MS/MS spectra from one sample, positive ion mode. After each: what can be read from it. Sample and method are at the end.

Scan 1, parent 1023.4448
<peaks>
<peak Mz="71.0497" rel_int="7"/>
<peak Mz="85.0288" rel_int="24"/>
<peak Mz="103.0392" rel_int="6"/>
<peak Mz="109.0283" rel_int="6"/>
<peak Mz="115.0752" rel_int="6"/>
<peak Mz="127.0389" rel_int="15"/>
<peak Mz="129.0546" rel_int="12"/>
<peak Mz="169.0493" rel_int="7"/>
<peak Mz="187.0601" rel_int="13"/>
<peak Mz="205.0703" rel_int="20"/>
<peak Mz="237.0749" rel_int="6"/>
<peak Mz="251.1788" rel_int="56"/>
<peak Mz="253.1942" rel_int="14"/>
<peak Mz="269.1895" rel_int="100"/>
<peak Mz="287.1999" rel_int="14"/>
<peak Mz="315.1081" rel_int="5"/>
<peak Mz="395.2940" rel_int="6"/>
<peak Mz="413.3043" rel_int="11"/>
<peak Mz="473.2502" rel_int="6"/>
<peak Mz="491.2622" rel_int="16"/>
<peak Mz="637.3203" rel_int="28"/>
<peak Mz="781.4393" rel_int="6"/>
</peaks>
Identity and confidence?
Fragments with one fitting formula: 129.0546 C6H9O3+, 115.0752 C6H11O2+, 109.0283 C6H5O2+, 103.0392 C4H7O3+, 85.0288 C4H5O2+, 71.0497 C4H7O+. No formula scored well. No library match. Retention 4.7 min.

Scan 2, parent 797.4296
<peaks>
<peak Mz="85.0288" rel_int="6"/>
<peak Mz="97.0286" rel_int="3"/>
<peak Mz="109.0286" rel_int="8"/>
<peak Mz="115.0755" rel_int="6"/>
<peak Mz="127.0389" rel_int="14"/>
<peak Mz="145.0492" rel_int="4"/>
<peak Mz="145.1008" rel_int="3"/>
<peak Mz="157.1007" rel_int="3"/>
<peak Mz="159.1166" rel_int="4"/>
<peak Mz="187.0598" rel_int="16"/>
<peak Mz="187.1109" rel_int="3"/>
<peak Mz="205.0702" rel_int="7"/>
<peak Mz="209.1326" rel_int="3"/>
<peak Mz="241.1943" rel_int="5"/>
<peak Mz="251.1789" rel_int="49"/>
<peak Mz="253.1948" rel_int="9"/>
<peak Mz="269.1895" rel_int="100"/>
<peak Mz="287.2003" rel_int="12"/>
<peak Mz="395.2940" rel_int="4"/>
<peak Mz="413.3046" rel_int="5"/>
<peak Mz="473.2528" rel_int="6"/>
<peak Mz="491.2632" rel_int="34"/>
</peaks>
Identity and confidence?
C41H65O15+; most likely C41H64O15 as [M+H]+. No structure assigned. Class: Steroids and steroid derivatives. Retention 4.8 min.
Assigned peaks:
- 85.0288 C4H5O2+
- 109.0286 C6H5O2+
- 115.0755 C6H11O2+
- 145.0492 C6H9O4+
- 159.1166 C12H15+
- 187.0598 C8H11O5+
- 205.0702 C8H13O6+
- 241.1943 C18H25+
- 251.1789 C19H23+
- 253.1948 C19H25+
- 269.1895 C19H25O+
- 287.2003 C19H27O2+
- 395.2940 C27H39O2+
- 413.3046 C27H41O3+
- 473.2528 C27H37O7+
- 491.2632 C27H39O8+

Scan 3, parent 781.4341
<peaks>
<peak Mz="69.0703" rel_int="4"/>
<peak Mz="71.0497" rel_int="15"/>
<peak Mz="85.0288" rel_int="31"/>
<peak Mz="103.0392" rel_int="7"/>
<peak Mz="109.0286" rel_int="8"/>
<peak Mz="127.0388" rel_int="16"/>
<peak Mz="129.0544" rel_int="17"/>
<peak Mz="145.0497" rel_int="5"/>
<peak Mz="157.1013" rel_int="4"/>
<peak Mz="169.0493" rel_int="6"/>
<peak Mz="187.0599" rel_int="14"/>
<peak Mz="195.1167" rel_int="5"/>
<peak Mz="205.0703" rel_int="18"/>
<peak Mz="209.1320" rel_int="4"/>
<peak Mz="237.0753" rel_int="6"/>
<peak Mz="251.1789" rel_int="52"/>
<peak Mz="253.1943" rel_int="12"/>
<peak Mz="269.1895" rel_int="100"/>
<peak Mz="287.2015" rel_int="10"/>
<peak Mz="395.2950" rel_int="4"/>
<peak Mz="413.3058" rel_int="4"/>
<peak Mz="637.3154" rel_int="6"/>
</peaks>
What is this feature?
Ion formula probably C41H65O14+. Retention 4.8 min.
Assigned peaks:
- 69.0703 C5H9+
- 71.0497 C4H7O+
- 85.0288 C4H5O2+
- 103.0392 C4H7O3+
- 109.0286 C6H5O2+
- 129.0544 C6H9O3+
- 145.0497 C6H9O4+
- 157.1013 C12H13+
- 169.0493 C8H9O4+
- 187.0599 C8H11O5+
- 195.1167 C15H15+
- 205.0703 C8H13O6+
- 209.1320 C16H17+
- 237.0753 C12H13O5+
- 251.1789 C19H23+
- 253.1943 C19H25+
- 269.1895 C19H25O+
- 287.2015 C19H27O2+
- 395.2950 C27H39O2+

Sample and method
Organism: Ruscus aculeatus
Instrument: Orbitrap Fusion
Study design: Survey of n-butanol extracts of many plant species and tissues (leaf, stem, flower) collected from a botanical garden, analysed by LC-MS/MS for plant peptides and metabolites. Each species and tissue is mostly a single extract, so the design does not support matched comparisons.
Setting: botanical garden, adult live plants
Material: stem
Title: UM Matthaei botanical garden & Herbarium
